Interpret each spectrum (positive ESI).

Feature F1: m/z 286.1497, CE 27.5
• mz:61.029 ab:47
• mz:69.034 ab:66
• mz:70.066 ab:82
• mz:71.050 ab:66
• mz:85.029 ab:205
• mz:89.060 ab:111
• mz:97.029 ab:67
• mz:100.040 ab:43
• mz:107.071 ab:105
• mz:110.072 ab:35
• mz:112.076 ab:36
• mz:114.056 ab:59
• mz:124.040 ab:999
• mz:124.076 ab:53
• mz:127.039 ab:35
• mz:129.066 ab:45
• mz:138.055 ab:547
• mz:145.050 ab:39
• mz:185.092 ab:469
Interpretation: Low-mass fragments fit 114.056 C5H8NO2+, 107.071 C4H11O3+, 97.029 C5H5O2+. No formula scored well. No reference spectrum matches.

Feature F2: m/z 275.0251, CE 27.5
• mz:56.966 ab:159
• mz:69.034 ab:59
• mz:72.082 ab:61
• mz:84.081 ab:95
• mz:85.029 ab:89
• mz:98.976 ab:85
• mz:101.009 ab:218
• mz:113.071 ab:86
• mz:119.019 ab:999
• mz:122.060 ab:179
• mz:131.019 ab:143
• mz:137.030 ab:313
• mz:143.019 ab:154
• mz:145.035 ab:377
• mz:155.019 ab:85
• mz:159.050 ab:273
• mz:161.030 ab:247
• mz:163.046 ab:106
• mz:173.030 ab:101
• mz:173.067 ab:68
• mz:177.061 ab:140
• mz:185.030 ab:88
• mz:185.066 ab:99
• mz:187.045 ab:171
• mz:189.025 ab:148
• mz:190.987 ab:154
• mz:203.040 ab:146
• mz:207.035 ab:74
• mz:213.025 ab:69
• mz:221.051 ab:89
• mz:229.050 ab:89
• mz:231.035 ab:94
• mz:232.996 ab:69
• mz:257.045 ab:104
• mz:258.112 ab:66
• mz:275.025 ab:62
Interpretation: Mass differences fit C3H2O3 to 189.025. No formula scored well. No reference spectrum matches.

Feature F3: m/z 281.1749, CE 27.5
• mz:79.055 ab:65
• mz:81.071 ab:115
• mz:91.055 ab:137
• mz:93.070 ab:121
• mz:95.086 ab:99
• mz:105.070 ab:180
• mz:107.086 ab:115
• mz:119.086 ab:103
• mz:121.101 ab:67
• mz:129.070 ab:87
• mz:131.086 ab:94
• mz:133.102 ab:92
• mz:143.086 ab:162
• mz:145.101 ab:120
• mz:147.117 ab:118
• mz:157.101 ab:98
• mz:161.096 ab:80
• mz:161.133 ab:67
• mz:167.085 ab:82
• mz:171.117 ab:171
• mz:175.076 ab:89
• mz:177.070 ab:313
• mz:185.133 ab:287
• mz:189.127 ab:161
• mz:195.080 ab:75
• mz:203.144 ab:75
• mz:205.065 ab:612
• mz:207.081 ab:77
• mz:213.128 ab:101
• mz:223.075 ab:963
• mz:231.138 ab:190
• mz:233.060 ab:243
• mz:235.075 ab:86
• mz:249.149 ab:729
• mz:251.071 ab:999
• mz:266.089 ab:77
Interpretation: Ion formula probably C16H25O4+. Much of the strong signal is not assigned to this ion.

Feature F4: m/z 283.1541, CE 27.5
• mz:81.071 ab:154 C6H9+
• mz:93.070 ab:169 C7H9+ loss of C8H14O5
• mz:95.050 ab:133 C6H7O+ loss of C9H16O4
• mz:105.070 ab:241 C8H9+ loss of C7H14O5
• mz:107.086 ab:198 C8H11+ loss of C7H12O5
• mz:109.029 ab:150 C6H5O2+ loss of C9H18O3
• mz:119.086 ab:222 C9H11+ loss of C6H12O5
• mz:121.029 ab:237 C7H5O2+ loss of C8H18O3
• mz:131.086 ab:353 C10H11+ loss of C5H12O5
• mz:133.101 ab:380 C10H13+ loss of C5H10O5
• mz:145.101 ab:179 C11H13+ loss of C4H10O5
• mz:153.070 ab:175 C12H9+ loss of C3H14O5
• mz:157.101 ab:137 C12H13+ loss of C3H10O5
• mz:159.117 ab:298 C12H15+ loss of C3H8O5
• mz:165.070 ab:173 C13H9+ loss of C2H14O5
• mz:166.074 ab:215
• mz:181.064 ab:156 C13H9O+ loss of C2H14O4
• mz:183.117 ab:258 C14H15+ loss of CH8O5
• mz:187.112 ab:279 C13H15O+ loss of C2H8O4
• mz:194.069 ab:437
• mz:201.128 ab:264 C14H17O+ loss of CH6O4
• mz:205.065 ab:207
• mz:205.122 ab:522 C13H17O2+ loss of C2H6O3
• mz:219.139 ab:137 C14H19O2+ loss of CH2O2 + H2O
• mz:222.065 ab:372
• mz:223.075 ab:160
• mz:226.094 ab:855
• mz:229.123 ab:293 C15H17O2+ loss of 3 H2O
• mz:237.091 ab:199
• mz:240.074 ab:558
• mz:247.133 ab:177 C15H19O3+ loss of 2 H2O
• mz:250.059 ab:243
• mz:251.070 ab:141
• mz:265.086 ab:604
• mz:265.144 ab:999 C15H21O4+ loss of H2O
• mz:268.069 ab:863
Interpretation: [M+H]+ of C15H22O5; best candidate, uncertain: artemisinin, CC1CCC2C(C)C(=O)OC3OC4(C)CCC1C32OO4.
Candidates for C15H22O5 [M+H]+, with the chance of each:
- 58% artemisinin, CC1CCC2C(C)C(=O)OC3OC4(C)CCC1C32OO4
- 7% 11-O-debenzoyltashironin, CC1CCC2(O)C13CC(=O)C1(C)C(O)(OCC21C)C3O
- 4% CC1C2(O)CC34CC(=O)OC3(CC(O)C4C)C1(C)CO2
- 4% CC1CCC2C(C)C(=O)OC23C2OOC(C)(CCC13)O2
- 27% none of these

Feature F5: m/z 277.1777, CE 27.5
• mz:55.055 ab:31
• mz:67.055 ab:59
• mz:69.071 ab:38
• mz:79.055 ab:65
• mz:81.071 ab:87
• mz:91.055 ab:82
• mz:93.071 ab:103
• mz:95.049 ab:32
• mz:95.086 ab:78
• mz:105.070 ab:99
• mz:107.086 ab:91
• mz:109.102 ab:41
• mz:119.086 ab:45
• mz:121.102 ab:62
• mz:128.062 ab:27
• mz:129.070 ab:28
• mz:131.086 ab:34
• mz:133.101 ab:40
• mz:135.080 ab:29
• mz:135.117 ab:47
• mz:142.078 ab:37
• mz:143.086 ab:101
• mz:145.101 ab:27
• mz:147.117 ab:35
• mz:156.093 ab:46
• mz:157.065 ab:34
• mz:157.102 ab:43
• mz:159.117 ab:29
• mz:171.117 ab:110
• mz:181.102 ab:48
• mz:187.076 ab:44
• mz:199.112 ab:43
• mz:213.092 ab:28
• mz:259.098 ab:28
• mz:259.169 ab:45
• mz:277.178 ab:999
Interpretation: Low-mass fragments fit 135.117 C10H15+, 121.102 C9H13+, 109.102 C8H13+, 107.086 C8H11+, 95.086 C7H11+, 95.049 C6H7O+, 93.071 C7H9+. No formula scored well. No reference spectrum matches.

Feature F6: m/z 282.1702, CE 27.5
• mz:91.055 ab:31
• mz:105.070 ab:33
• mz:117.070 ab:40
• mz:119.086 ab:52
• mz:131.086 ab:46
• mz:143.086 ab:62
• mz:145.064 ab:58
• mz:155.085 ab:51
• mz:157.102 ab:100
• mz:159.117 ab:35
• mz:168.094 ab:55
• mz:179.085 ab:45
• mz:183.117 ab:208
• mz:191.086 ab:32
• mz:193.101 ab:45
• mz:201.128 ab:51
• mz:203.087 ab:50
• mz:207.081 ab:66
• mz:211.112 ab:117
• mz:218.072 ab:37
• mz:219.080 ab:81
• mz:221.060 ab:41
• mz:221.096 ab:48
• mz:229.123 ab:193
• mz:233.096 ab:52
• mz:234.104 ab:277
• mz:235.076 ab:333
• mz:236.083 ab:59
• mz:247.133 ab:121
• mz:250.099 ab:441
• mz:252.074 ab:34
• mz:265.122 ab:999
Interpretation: Ion formula probably C15H24NO4+. Much of the strong signal is not assigned to this ion.

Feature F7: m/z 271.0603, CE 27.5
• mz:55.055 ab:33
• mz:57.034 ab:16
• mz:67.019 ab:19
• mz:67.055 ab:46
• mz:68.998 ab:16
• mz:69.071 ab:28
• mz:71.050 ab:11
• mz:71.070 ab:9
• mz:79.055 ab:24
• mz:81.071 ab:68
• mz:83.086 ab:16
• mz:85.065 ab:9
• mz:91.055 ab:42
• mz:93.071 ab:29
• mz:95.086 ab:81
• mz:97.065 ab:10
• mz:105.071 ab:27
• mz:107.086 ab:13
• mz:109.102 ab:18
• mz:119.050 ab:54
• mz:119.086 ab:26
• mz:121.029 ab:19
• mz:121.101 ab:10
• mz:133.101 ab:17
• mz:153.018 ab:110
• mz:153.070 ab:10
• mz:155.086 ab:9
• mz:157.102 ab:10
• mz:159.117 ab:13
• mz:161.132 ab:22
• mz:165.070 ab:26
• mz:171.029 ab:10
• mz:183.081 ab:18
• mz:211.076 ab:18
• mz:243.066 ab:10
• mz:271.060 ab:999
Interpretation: Composition C15H11O5+; not identified further.

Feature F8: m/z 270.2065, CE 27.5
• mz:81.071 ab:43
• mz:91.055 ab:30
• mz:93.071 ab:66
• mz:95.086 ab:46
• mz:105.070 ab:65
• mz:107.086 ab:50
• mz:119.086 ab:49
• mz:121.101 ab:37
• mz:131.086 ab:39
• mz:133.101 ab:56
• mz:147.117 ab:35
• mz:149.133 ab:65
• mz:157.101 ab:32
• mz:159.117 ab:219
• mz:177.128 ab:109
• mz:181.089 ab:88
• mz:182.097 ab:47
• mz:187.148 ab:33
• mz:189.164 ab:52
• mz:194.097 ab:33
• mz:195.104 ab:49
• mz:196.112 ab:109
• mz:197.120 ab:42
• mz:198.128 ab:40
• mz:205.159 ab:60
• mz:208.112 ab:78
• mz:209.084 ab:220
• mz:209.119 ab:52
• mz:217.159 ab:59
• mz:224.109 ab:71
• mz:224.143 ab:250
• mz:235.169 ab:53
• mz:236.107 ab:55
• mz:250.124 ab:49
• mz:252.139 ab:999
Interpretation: Likely formula C15H24O3 ([M+NH4]+, ion C15H28NO3+).

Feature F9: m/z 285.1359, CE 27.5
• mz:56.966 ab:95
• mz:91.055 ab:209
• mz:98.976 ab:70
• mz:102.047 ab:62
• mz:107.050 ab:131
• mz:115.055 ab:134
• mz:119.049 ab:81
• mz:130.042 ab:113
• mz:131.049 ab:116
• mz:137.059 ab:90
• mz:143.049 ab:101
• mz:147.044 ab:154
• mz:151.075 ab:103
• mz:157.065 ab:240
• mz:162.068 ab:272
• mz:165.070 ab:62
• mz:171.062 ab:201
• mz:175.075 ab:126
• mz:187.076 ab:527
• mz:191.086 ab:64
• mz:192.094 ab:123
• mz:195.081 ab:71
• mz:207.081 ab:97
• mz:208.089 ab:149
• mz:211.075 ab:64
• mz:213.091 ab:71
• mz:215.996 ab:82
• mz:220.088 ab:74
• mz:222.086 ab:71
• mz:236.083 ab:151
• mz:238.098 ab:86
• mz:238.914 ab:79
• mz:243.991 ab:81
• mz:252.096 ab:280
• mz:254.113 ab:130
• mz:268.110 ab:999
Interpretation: Mass differences fit NH3 to 268.110. Low-mass fragments fit 115.055 C9H7+, 107.050 C7H7O+, 91.055 C7H7+. No formula scored well. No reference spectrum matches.

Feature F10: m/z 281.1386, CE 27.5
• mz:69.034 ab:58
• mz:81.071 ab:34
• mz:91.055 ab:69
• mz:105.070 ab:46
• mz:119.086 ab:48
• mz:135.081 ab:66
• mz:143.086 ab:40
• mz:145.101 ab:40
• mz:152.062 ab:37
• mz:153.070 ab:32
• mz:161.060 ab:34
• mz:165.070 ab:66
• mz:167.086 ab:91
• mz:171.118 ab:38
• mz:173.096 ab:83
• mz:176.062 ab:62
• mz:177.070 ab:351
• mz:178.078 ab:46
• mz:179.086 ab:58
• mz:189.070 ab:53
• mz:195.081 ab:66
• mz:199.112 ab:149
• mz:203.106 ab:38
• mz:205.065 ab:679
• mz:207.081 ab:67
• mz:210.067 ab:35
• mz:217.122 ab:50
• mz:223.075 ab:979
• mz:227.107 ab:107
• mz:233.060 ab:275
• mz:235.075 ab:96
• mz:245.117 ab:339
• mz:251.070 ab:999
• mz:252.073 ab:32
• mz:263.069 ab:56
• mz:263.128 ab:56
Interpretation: Mass differences fit 2 H2O to 245.117, 3 H2O to 227.107. Low-mass fragments fit 173.096 C12H13O+, 135.081 C9H11O+, 91.055 C7H7+. No formula scored well. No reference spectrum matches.

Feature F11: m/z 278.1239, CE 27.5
• mz:56.966 ab:42
• mz:61.029 ab:63 C2H5O2+
• mz:69.034 ab:100 C4H5O+
• mz:70.066 ab:93 C4H8N+
• mz:73.029 ab:45 C3H5O2+
• mz:81.034 ab:60 C5H5O+ loss of C6H15NO6
• mz:85.029 ab:225 C4H5O2+ loss of C7H15NO5
• mz:97.029 ab:105 C5H5O2+ loss of C6H15NO5
• mz:98.061 ab:157 C5H8NO+ loss of C6H12O6
• mz:98.097 ab:200 C6H12N+ loss of C5H8O7
• mz:98.976 ab:111
• mz:109.029 ab:32
• mz:116.071 ab:999 C5H10NO2+ loss of C6H10O5
• mz:116.107 ab:516 C6H14NO+ loss of C5H6O6
• mz:116.986 ab:59
• mz:119.020 ab:40
• mz:127.039 ab:46 C6H7O3+ loss of C5H13NO4
• mz:128.986 ab:33
• mz:143.019 ab:32
• mz:145.049 ab:34
• mz:153.058 ab:33
• mz:158.996 ab:36
• mz:161.030 ab:31
• mz:177.007 ab:43
• mz:177.086 ab:46
Interpretation: Likely formula C11H19NO7 ([M+H]+, ion C11H20NO7+).

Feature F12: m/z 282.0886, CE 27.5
• mz:153.070 ab:24
• mz:165.070 ab:212 C13H9+ loss of C2H3N3O3
• mz:167.085 ab:20
• mz:179.086 ab:25
• mz:181.065 ab:42 C13H9O+ loss of C2H3N3O2
• mz:183.081 ab:22
• mz:193.065 ab:355 C14H9O+ loss of CH3N3O2
• mz:194.073 ab:29 C12H8N3+ loss of C3H4O3
• mz:204.081 ab:21
• mz:205.065 ab:23
• mz:206.074 ab:21
• mz:207.081 ab:41
• mz:208.075 ab:25
• mz:208.089 ab:22
• mz:210.068 ab:29
• mz:211.076 ab:60 C14H11O2+ loss of CHN3O
• mz:218.074 ab:24
• mz:221.060 ab:208
• mz:221.083 ab:25
• mz:222.067 ab:32 C13H8N3O+ loss of C2H4O2
• mz:222.092 ab:23
• mz:223.076 ab:25
• mz:225.091 ab:637 C13H11N3O+•
• mz:235.076 ab:42
• mz:236.083 ab:38 C14H10N3O+ loss of CH2O2
• mz:239.071 ab:449
• mz:239.093 ab:25
• mz:249.055 ab:98
• mz:252.079 ab:22
• mz:253.087 ab:29
• mz:254.083 ab:54
• mz:254.118 ab:56
• mz:263.071 ab:33
• mz:267.065 ab:599 C14H9N3O3+•
• mz:267.087 ab:34
• mz:282.089 ab:999 precursor
Interpretation: Likely formula C15H11N3O3 ([M+H]+, ion C15H12N3O3+).

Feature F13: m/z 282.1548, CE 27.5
• mz:57.035 ab:53 C3H5O+
• mz:61.029 ab:86 C2H5O2+
• mz:69.034 ab:176 C4H5O+
• mz:70.084 ab:37
• mz:71.050 ab:185 C4H7O+
• mz:73.029 ab:61 C3H5O2+
• mz:74.061 ab:159 C3H8NO+
• mz:81.034 ab:65 C5H5O+
• mz:84.082 ab:127 C5H10N+ loss of C6H14O7
• mz:85.029 ab:355 C4H5O2+ loss of C7H19NO5
• mz:97.029 ab:165 C5H5O2+ loss of C6H19NO5
• mz:102.092 ab:355 C5H12NO+ loss of C6H12O6
• mz:119.019 ab:47
• mz:120.102 ab:999 C5H14NO2+ loss of C6H10O5
• mz:127.039 ab:87 C6H7O3+ loss of C5H17NO4
• mz:133.035 ab:33
• mz:144.102 ab:36
• mz:145.050 ab:62 C6H9O4+ loss of C5H15NO3
• mz:150.078 ab:132
• mz:201.079 ab:146
• mz:219.072 ab:53
• mz:220.073 ab:51
• mz:221.070 ab:56
• mz:282.156 ab:336 precursor
Interpretation: Likely formula C11H23NO7 ([M+H]+, ion C11H24NO7+).
Candidates, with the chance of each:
- 8% CC(C)CC(=O)OC1OC(CO)C(O)C(O)C1O as [M+NH4]+
- 4% NCCC(O)CCOC1OC(CO)C(O)C(O)C1O as [M+H]+ (in silico)
- 88% none of these

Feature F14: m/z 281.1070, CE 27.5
• mz:81.045 ab:122 C4H5N2+
• mz:82.053 ab:82
• mz:122.072 ab:221 C6H8N3+ loss of C6H9NO2S
• mz:123.079 ab:999 C6H9N3+•
• mz:136.062 ab:32
• mz:165.078 ab:62 C7H9N4O+ loss of C5H8OS
• mz:281.107 ab:667 precursor
Interpretation: [M+H]+ of C12H16N4O2S; best candidate, uncertain: Cc1ncc(Cn2c(C)c(CCO)sc2=O)c(N)n1.
Candidates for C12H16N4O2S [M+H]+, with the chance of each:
- 66% Cc1ncc(Cn2c(C)c(CCO)sc2=O)c(N)n1
- 34% none of these

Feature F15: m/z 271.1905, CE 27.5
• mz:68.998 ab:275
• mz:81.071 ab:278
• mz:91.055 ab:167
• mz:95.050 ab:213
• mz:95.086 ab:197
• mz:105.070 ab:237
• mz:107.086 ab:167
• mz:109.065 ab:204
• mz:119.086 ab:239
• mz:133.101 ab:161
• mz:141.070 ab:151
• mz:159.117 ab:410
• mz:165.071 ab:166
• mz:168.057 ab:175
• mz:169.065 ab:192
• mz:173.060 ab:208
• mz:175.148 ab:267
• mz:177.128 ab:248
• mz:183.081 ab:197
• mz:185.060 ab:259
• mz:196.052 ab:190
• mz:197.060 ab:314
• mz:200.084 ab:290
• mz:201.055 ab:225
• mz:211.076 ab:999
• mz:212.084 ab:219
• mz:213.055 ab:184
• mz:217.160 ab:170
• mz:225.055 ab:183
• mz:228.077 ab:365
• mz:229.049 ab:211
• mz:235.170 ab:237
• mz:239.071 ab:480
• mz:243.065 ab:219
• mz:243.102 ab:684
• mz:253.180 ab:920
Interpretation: Composition C15H27O4+; not identified further.

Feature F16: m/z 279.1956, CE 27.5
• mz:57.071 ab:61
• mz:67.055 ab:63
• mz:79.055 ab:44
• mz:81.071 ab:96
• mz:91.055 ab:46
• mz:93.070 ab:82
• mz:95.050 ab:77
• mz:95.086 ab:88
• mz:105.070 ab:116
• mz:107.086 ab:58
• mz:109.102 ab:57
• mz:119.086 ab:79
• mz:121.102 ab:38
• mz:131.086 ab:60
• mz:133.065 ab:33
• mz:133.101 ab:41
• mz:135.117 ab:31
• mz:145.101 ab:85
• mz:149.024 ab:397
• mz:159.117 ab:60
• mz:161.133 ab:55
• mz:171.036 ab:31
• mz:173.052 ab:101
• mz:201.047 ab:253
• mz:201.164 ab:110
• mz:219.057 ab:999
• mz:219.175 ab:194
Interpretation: Ion formula probably C17H27O3+.

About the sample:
Source given for the study: Laurus nobilis
Acquired on: Q Exactive
Data set: Reference metabolome of Laurus nobilis, several tissues, redundant spectra removed
